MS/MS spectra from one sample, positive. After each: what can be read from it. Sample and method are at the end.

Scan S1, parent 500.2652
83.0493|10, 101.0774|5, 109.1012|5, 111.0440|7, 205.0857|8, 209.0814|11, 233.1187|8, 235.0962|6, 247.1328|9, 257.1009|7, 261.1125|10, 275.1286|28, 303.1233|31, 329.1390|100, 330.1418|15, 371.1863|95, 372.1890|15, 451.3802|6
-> By mass alone: 109.1012 C8H13+, 83.0493 C5H7O+. No formula scored well. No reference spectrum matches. RT 321 s.

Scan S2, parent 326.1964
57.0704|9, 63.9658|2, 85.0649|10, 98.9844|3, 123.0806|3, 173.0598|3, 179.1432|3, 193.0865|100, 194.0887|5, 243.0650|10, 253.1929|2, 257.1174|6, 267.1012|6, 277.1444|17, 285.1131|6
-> Ion formula probably C17H28NO5+. (p = 0.69). RT 322 s.
Peaks: m/z 277.1444 C16H21O4+ (loss of CH7NO); m/z 193.0865 C11H13O3+; m/z 85.0649 C5H9O+; m/z 57.0704 C4H9+

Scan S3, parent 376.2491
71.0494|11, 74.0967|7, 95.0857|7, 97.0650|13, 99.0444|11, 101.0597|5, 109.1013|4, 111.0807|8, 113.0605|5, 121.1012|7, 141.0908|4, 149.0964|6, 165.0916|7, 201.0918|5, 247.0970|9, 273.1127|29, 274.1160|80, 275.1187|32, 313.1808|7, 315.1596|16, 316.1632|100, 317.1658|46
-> By mass alone: 149.0964 C10H13O+, 121.1012 C9H13+, 111.0807 C7H11O+, 99.0444 C5H7O2+, 97.0650 C6H9O+, 95.0857 C7H11+, 74.0967 C4H12N+, 71.0494 C4H7O+. No formula scored well. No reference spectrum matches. RT 326 s.

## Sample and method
Source: Homo sapiens
Acquired on: Q Exactive
Treatment: peroxymonosulfate bleaching
Material: tooth crown (enamel and dentin)
Method: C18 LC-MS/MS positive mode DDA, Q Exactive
Project: phase 3 300 human teeth samples
Accession: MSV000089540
